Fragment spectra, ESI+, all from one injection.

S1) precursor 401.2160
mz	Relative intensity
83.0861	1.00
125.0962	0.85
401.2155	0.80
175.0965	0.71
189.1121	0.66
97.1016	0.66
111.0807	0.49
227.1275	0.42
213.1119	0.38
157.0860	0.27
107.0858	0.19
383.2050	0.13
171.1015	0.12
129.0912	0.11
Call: Tentative formulas, best first: C20H33O8+ 0.73. Top candidate: [M+H]+ of C20H32O8. Under C20H33O8+: main product ions: 227.1275 C12H19O4+, 213.1119 C11H17O4+, 189.1121 C9H17O4+, 175.0965 C8H15O4+, 171.1015 C9H15O3+, 157.0860 C8H13O3+, 129.0912 C7H13O2+, 125.0962 C8H13O+, 111.0807 C7H11O+, 107.0858 C8H11+, 97.1016 C7H13+, 83.0861 C6H11+. Losses from the precursor: H2O to 383.2050. Retention 230 s.

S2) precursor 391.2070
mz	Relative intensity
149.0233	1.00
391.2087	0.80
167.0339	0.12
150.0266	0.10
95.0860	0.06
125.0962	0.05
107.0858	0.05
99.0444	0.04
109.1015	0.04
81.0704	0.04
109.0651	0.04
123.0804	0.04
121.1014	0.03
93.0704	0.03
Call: Tentative composition C20H32NaO6+. This scan alone may not settle the call. Estimated probability 0.54. Retention 222 s.
Peak assignments: m/z 95.0860 C7H11+; m/z 99.0444 C5H7O2+; m/z 107.0858 C8H11+; m/z 125.0962 C8H13O+; m/z 149.0233 C8H5O3+; m/z 167.0339 C8H7O4+; m/z 391.2087 C20H32NaO6+ precursor

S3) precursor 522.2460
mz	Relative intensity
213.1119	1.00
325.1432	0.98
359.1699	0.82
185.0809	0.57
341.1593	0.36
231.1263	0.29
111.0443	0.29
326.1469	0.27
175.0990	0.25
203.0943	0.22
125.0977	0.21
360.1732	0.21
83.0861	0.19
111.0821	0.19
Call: By mass alone: 111.0443 C6H7O2+, 83.0861 C6H11+. Retention 223 s.

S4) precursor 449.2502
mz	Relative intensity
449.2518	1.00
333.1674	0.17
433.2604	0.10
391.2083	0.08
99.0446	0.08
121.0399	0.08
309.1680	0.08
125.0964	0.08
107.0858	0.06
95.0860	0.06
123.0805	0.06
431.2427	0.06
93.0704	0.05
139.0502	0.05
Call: Ion C23H38NaO7+, likely [M+Na]+ of C23H38O7; structure open. Estimated probability 0.73. Retention 233 s.
Peak assignments: m/z 93.0704 C7H9+; m/z 95.0860 C7H11+; m/z 99.0446 C5H7O2+; m/z 107.0858 C8H11+; m/z 125.0964 C8H13O+; m/z 309.1680 C15H26NaO5+; m/z 333.1674 C17H26NaO5+; m/z 391.2083 C20H32NaO6+ loss of C3H6O; m/z 431.2427 C23H36NaO6+ loss of H2O; m/z 449.2518 C23H38NaO7+ precursor

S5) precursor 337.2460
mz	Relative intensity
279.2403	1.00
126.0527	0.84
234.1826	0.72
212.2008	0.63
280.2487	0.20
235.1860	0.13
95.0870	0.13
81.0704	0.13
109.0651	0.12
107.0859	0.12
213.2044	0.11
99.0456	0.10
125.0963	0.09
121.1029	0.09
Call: By mass alone: 125.0963 C8H13O+, 109.0651 C7H9O+, 107.0859 C8H11+, 81.0704 C6H9+. Retention 220 s.

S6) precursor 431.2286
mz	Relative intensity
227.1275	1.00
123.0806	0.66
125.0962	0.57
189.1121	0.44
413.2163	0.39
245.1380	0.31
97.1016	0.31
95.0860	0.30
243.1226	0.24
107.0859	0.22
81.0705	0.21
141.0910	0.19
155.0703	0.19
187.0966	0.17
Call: Tentative composition C21H35O9+. Retention 227 s.
Peak assignments: m/z 81.0705 C6H9+; m/z 95.0860 C7H11+; m/z 97.1016 C7H13+; m/z 107.0859 C8H11+; m/z 125.0962 C8H13O+; m/z 141.0910 C8H13O2+; m/z 155.0703 C8H11O3+; m/z 187.0966 C9H15O4+; m/z 189.1121 C9H17O4+; m/z 227.1275 C12H19O4+; m/z 243.1226 C12H19O5+; m/z 245.1380 C12H21O5+; m/z 413.2163 C21H33O8+ loss of H2O

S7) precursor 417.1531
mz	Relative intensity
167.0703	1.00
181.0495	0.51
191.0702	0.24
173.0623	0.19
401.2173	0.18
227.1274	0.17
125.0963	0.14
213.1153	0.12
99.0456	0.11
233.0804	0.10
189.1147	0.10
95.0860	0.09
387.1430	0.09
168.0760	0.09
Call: Tentative composition C22H25O8+. This scan alone may not settle the call. Estimated probability 0.88. Retention 232 s.
Candidates, with the chance of each: Ciwujiatone, COc1cc(C(=O)C2COC(c3cc(OC)c(O)c(OC)c3)C2CO)cc(OC)c1O as [M+H-H2O]+: 0.31; COc1cc(C2OCC3C(c4cc(OC)c(O)c(OC)c4)OCC23)cc(C=O)c1O as [M+H]+: 0.05; none of these: 0.64
Peak assignments: m/z 95.0860 C7H11+; m/z 125.0963 C8H13O+; m/z 167.0703 C9H11O3+; m/z 181.0495 C9H9O4+; m/z 191.0702 C11H11O3+; m/z 227.1274 C12H19O4+; m/z 233.0804 C13H13O4+; m/z 387.1430 C21H23O7+ loss of CH2O

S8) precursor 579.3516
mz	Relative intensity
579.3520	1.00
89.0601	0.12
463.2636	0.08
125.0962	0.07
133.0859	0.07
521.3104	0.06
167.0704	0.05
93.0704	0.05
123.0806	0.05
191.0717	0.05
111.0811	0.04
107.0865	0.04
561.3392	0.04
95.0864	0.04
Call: By mass alone: 125.0962 C8H13O+, 111.0811 C7H11O+, 107.0865 C8H11+, 95.0864 C7H11+, 93.0704 C7H9+, 89.0601 C4H9O2+. Often a marker: 89.0601 (polyethylene glycol unit); isomers are possible. Retention 232 s.

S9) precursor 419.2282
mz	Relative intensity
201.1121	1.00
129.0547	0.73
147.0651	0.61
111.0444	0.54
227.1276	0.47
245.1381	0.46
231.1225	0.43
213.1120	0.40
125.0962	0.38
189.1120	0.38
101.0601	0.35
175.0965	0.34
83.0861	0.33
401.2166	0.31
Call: [M+H]+ of C20H34O9; a weak lead is (AA-BD)2 linear, O=C(O)CCCCC(=O)OCCCCOC(=O)CCCCC(=O)OCCCCO or something close to it. Estimated probability 0.55. Retention 225 s.
Candidates for C20H34O9 [M+H]+, with the chance of each: (AA-BD)2 linear, O=C(O)CCCCC(=O)OCCCCOC(=O)CCCCC(=O)OCCCCO: 0.30; none of these: 0.70
Peak assignments: m/z 83.0861 C6H11+; m/z 101.0601 C5H9O2+; m/z 111.0444 C6H7O2+; m/z 125.0962 C8H13O+; m/z 129.0547 C6H9O3+; m/z 147.0651 C6H11O4+; m/z 175.0965 C8H15O4+; m/z 189.1120 C9H17O4+; m/z 201.1121 C10H17O4+; m/z 213.1120 C11H17O4+; m/z 227.1276 C12H19O4+; m/z 231.1225 C11H19O5+; m/z 245.1381 C12H21O5+; m/z 401.2166 C20H33O8+ loss of H2O

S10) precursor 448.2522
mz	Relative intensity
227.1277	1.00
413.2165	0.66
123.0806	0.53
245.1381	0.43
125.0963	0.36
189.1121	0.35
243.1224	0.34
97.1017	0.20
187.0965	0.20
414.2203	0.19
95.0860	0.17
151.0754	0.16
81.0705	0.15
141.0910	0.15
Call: Tentative composition C21H38NO9+. Retention 227 s.
Peak assignments: m/z 81.0705 C6H9+; m/z 95.0860 C7H11+; m/z 97.1017 C7H13+; m/z 125.0963 C8H13O+; m/z 141.0910 C8H13O2+; m/z 151.0754 C9H11O2+; m/z 187.0965 C9H15O4+; m/z 189.1121 C9H17O4+; m/z 227.1277 C12H19O4+; m/z 243.1224 C12H19O5+; m/z 245.1381 C12H21O5+; m/z 413.2165 C21H33O8+ loss of H2O + NH3

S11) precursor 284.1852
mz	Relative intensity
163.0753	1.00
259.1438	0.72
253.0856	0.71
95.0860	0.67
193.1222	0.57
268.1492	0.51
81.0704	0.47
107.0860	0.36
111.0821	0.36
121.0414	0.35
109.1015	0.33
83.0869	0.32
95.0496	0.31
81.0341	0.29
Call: Tentative composition C15H26NO4+. This scan alone may not settle the call. Retention 230 s.

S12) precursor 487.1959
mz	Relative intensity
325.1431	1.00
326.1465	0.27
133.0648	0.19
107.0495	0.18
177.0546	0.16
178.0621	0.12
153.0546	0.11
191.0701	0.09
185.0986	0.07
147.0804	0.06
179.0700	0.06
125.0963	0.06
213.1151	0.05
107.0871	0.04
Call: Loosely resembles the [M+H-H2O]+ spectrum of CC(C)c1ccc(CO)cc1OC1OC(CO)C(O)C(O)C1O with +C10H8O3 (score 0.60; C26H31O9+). Losses from the precursor: C6H10O5 to 325.1431. By mass alone: 125.0963 C8H13O+, 107.0495 C7H7O+. Retention 223 s.

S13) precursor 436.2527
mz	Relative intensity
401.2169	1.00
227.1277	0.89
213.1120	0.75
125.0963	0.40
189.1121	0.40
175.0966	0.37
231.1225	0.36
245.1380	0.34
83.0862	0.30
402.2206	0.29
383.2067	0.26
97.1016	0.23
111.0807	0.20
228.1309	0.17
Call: Tentative composition C20H38NO9+. Retention 231 s.
Peak assignments: m/z 83.0862 C6H11+; m/z 97.1016 C7H13+; m/z 111.0807 C7H11O+; m/z 125.0963 C8H13O+; m/z 175.0966 C8H15O4+; m/z 189.1121 C9H17O4+; m/z 213.1120 C11H17O4+; m/z 227.1277 C12H19O4+; m/z 231.1225 C11H19O5+; m/z 245.1380 C12H21O5+; m/z 383.2067 C20H31O7+ loss of 2 H2O + NH3; m/z 401.2169 C20H33O8+ loss of H2O + NH3

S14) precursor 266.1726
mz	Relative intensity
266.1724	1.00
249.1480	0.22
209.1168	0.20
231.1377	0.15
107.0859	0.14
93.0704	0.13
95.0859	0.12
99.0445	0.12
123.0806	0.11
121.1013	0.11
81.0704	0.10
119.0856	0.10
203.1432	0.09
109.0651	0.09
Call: The ion is C13H25NNaO3+. This ion alone may not settle the call. Estimated probability 0.97. Retention 226 s.
Peak assignments: m/z 81.0704 C6H9+; m/z 93.0704 C7H9+; m/z 95.0859 C7H11+; m/z 99.0445 C5H7O2+; m/z 107.0859 C8H11+; m/z 109.0651 C7H9O+; m/z 119.0856 C9H11+; m/z 121.1013 C9H13+; m/z 266.1724 C13H25NNaO3+ precursor

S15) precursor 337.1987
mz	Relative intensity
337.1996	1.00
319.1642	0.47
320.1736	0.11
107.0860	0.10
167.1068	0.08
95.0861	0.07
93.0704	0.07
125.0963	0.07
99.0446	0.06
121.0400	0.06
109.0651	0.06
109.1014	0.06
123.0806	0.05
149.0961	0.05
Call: Tentative formulas, best first: C15H33N2O2S2+ 0.13. Losses from the precursor: NH3 to 320.1736. By mass alone: 125.0963 C8H13O+, 109.1014 C8H13+, 109.0651 C7H9O+, 107.0860 C8H11+, 99.0446 C5H7O2+, 95.0861 C7H11+, 93.0704 C7H9+. Retention 227 s.

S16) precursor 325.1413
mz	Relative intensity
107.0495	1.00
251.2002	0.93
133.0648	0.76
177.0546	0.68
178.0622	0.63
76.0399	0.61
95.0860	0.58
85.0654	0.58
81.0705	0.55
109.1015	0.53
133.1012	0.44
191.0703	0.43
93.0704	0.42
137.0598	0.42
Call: By mass alone: 133.1012 C10H13+, 109.1015 C8H13+, 107.0495 C7H7O+, 95.0860 C7H11+, 93.0704 C7H9+, 85.0654 C5H9O+, 81.0705 C6H9+, 76.0399 C2H6NO2+. Retention 223 s.

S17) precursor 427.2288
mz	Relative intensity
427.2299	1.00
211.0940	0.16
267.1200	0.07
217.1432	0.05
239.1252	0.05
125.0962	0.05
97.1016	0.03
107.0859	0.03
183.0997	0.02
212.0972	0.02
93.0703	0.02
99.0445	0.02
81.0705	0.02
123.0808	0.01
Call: Tentative composition C20H36NaO8+. Retention 229 s.
Peak assignments: m/z 81.0705 C6H9+; m/z 93.0703 C7H9+; m/z 97.1016 C7H13+; m/z 99.0445 C5H7O2+; m/z 107.0859 C8H11+; m/z 125.0962 C8H13O+; m/z 183.0997 C8H16NaO3+; m/z 211.0940 C9H16NaO4+; m/z 217.1432 C11H21O4+; m/z 239.1252 C11H20NaO4+; m/z 267.1200 C12H20NaO5+; m/z 427.2299 C20H36NaO8+ precursor

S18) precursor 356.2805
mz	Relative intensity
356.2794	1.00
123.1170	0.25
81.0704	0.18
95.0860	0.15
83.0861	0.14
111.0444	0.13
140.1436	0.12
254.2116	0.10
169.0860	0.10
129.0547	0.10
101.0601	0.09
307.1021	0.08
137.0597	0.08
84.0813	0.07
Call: Ion C20H38NO4+, likely [M+H]+ of C20H37NO4; structure open. Likely class: Fatty Acyls. This scan alone may not settle the call. Estimated probability 0.82. Retention 235 s.
Candidates for C20H37NO4 [M+H]+, with the chance of each: COC(=O)CCCCCCCCC(=O)OC1CC(C)(C)NC(C)(C)C1 (in silico): 0.16; none of these: 0.84
Peak assignments: m/z 81.0704 C6H9+; m/z 83.0861 C6H11+; m/z 84.0813 C5H10N+; m/z 95.0860 C7H11+; m/z 101.0601 C5H9O2+; m/z 111.0444 C6H7O2+; m/z 123.1170 C9H15+; m/z 129.0547 C6H9O3+; m/z 137.0597 C8H9O2+; m/z 140.1436 C9H18N+; m/z 169.0860 C9H13O3+; m/z 254.2116 C15H28NO2+; m/z 356.2794 C20H38NO4+ precursor

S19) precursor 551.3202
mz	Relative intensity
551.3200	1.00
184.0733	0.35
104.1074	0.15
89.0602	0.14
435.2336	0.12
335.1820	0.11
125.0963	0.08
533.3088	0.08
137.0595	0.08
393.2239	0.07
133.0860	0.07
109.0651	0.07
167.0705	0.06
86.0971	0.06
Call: By mass alone: 133.0860 C6H13O3+, 125.0963 C8H13O+, 109.0651 C7H9O+, 104.1074 C5H14NO+, 89.0602 C4H9O2+, 86.0971 C5H12N+. Often a marker: 133.0860 (polyethylene glycol unit), 104.1074 (choline), 89.0602 (polyethylene glycol unit); isomers are possible. Retention 227 s.

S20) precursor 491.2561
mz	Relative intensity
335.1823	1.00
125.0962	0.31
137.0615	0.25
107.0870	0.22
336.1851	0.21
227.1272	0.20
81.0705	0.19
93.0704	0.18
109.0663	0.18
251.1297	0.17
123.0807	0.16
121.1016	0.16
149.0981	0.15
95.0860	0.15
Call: By mass alone: 125.0962 C8H13O+, 121.1016 C9H13+, 95.0860 C7H11+, 93.0704 C7H9+, 81.0705 C6H9+. Retention 237 s.

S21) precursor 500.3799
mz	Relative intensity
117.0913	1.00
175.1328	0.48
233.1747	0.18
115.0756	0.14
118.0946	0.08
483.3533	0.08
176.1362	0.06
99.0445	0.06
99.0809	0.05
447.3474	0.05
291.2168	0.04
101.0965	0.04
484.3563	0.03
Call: [M+NH4]+ of C24H50O9, probably PPG (8), CC(O)COC(C)COC(C)COC(C)COC(C)COC(C)COC(C)COC(C)CO. Likely class: Organooxygen compounds. Estimated probability 0.75. Retention 235 s.
Candidates for C24H50O9 [M+NH4]+, with the chance of each: PPG (8), CC(O)COC(C)COC(C)COC(C)COC(C)COC(C)COC(C)COC(C)CO: 0.75; OCCCOCCCOCCCOCCCOCCCOCCCOCCCOCCCO: 0.05; CC(O)COC(C)COC(C)COC(C)COCC(C)OCC(C)OCC(C)OCC(C)O: 0.04; none of these: 0.16
Peak assignments: m/z 99.0445 C5H7O2+; m/z 99.0809 C6H11O+; m/z 101.0965 C6H13O+; m/z 115.0756 C6H11O2+; m/z 117.0913 C6H13O2+; m/z 175.1328 C9H19O3+; m/z 233.1747 C12H25O4+; m/z 483.3533 C24H51O9+ loss of NH3

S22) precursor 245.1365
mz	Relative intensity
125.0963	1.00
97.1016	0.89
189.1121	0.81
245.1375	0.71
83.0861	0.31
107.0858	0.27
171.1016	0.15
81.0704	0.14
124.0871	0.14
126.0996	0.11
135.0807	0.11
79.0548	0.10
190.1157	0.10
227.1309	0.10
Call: By mass alone: 124.0871 C6H10N3+, 107.0858 C8H11+, 83.0861 C6H11+, 81.0704 C6H9+, 79.0548 C6H7+. Retention 237 s.

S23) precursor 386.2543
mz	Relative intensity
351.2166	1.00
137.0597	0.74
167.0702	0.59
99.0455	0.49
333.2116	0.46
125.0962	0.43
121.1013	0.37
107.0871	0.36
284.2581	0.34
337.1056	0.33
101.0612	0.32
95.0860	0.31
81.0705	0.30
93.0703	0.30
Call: Tentative formulas, best first: C20H36NO6+ 0.50. Under C20H36NO6+: assigned ions: 351.2166 C20H31O5+, 284.2581 C17H34NO2+, 167.0702 C9H11O3+, 137.0597 C8H9O2+, 125.0962 C8H13O+, 121.1013 C9H13+, 95.0860 C7H11+, 93.0703 C7H9+, 81.0705 C6H9+. Retention 221 s.

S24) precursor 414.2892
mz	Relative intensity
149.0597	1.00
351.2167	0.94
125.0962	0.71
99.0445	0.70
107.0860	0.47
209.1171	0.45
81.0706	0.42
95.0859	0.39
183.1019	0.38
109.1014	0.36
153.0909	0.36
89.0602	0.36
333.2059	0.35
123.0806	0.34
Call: By mass alone: 125.0962 C8H13O+, 109.1014 C8H13+, 107.0860 C8H11+, 99.0445 C5H7O2+, 95.0859 C7H11+, 89.0602 C4H9O2+, 81.0706 C6H9+. Often a marker: 89.0602 (polyethylene glycol unit); isomers are possible. Retention 221 s.

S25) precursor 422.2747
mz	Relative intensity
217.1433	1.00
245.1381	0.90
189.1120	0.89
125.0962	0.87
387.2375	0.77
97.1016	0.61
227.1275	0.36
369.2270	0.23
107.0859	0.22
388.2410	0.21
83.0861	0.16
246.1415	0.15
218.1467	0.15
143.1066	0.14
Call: Tentative composition C20H40NO8+. Retention 228 s.
Peak assignments: m/z 83.0861 C6H11+; m/z 97.1016 C7H13+; m/z 107.0859 C8H11+; m/z 125.0962 C8H13O+; m/z 143.1066 C8H15O2+; m/z 189.1120 C9H17O4+; m/z 217.1433 C11H21O4+; m/z 227.1275 C12H19O4+; m/z 245.1381 C12H21O5+; m/z 369.2270 C20H33O6+ loss of 2 H2O + NH3; m/z 387.2375 C20H35O7+ loss of H2O + NH3

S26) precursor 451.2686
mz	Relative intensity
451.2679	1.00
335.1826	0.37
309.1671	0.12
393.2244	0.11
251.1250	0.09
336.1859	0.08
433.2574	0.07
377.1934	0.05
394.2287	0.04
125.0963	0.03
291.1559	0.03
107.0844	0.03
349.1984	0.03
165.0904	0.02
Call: Tentative formulas, best first: C23H40NaO7+ 0.22. By mass alone: 125.0963 C8H13O+. Retention 220 s.

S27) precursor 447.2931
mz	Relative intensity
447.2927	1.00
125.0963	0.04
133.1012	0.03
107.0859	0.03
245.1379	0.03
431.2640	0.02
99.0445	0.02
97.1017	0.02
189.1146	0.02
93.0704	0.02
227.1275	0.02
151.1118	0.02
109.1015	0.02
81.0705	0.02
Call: [M+Na]+ of C21H44O8; a weak lead is PPG (7), CC(O)COC(C)COC(C)COC(C)COC(C)COC(C)COC(C)CO or something close to it. This ion alone may not settle the call. Estimated probability 0.56. Retention 220 s.
Peak assignments: m/z 81.0705 C6H9+; m/z 93.0704 C7H9+; m/z 97.1017 C7H13+; m/z 99.0445 C5H7O2+; m/z 107.0859 C8H11+; m/z 109.1015 C8H13+; m/z 125.0963 C8H13O+; m/z 133.1012 C10H13+; m/z 151.1118 C10H15O+; m/z 227.1275 C12H19O4+; m/z 245.1379 C12H21O5+; m/z 431.2640 C20H40NaO8+ loss of CH4; m/z 447.2927 C21H44NaO8+ precursor

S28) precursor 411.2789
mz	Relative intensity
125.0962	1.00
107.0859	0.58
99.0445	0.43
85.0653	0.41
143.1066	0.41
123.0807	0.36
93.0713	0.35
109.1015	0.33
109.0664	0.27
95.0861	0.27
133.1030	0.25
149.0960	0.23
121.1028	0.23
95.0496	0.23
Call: By mass alone: 125.0962 C8H13O+, 109.1015 C8H13+, 107.0859 C8H11+, 99.0445 C5H7O2+, 95.0861 C7H11+, 95.0496 C6H7O+, 85.0653 C5H9O+. Retention 220 s.

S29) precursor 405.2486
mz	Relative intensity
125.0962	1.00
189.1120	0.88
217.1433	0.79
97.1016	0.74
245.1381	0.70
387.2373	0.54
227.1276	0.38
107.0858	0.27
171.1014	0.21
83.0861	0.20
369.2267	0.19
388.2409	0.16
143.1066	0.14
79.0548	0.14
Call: Tentative composition C20H37O8+. Retention 229 s.
Peak assignments: m/z 79.0548 C6H7+; m/z 83.0861 C6H11+; m/z 97.1016 C7H13+; m/z 107.0858 C8H11+; m/z 125.0962 C8H13O+; m/z 143.1066 C8H15O2+; m/z 171.1014 C9H15O3+; m/z 189.1120 C9H17O4+; m/z 217.1433 C11H21O4+; m/z 227.1276 C12H19O4+; m/z 245.1381 C12H21O5+; m/z 369.2267 C20H33O6+ loss of 2 H2O; m/z 387.2373 C20H35O7+ loss of H2O

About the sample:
Species: Homo sapiens
Instrument: Q Exactive
Preparation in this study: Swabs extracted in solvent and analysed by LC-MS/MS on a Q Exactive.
Sample metadata: material: skin swab; area: left
Study: MS Group 3 through 3
MassIVE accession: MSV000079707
